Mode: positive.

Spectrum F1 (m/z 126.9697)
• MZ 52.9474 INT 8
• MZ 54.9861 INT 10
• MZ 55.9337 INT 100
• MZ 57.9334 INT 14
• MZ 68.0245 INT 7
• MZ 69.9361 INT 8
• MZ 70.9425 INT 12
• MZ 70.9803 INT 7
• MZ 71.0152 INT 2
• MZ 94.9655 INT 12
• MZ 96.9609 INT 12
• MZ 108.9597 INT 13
Likely inorganic or metal-containing ion. This scan alone may not settle the call. Eluted at 837 s.

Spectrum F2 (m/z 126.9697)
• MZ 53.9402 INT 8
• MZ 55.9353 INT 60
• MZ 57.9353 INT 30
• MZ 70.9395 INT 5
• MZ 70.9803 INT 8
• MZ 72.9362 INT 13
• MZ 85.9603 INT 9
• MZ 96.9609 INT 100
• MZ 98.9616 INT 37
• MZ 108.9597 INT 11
Likely inorganic or metal-containing ion. Eluted at 837 s.

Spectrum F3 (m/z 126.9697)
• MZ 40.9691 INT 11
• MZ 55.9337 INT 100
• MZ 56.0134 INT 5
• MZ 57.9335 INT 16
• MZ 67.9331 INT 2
Likely inorganic or metal-containing ion. Eluted at 837 s.

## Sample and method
Organism or sample type: Penicillium atrosanguineum
Mass spectrometer: 6545 Q-TOF LC/MS
Study design: Penicillium atrosanguineum was grown on various growth media and carbon sources to find what triggers production of the radical phoenicin. Extracts were analysed by LC-MS and molecular networking.
Preparation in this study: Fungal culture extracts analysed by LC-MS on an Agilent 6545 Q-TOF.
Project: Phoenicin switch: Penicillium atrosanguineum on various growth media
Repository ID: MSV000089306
